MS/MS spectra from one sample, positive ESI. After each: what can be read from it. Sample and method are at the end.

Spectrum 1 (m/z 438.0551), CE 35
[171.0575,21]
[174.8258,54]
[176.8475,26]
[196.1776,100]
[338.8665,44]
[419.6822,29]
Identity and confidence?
Likely inorganic or metal-containing ion. Confidence 0.65. Retention 6.9 min.

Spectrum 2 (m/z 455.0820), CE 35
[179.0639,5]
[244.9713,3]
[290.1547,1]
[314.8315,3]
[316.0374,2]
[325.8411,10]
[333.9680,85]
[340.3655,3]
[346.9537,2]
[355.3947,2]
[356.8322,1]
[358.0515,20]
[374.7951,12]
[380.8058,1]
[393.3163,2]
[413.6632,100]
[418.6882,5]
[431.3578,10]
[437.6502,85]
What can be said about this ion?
Likely inorganic or metal-containing ion. Confidence 0.65. Retention 10.1 min.

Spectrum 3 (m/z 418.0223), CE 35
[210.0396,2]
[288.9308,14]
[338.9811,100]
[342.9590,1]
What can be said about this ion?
Likely inorganic or metal-containing ion. Confidence 0.65. Retention 20.8 min.

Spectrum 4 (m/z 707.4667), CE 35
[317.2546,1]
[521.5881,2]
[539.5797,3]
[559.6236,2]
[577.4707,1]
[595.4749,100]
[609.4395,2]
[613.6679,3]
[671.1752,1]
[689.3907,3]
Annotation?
Tentative composition C38H69NaO8P+. This ion alone may not settle the call. Retention 45.2 min.

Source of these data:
Source given for the study: Brassica oleracea var. capitata
Instrument: LTQ-FT (Thermo Fisher Scientific)
Sample metadata: organism: Brassica oleracea var. capitata; tissue: leaf; cultivar: Satsuki Jouou
Study: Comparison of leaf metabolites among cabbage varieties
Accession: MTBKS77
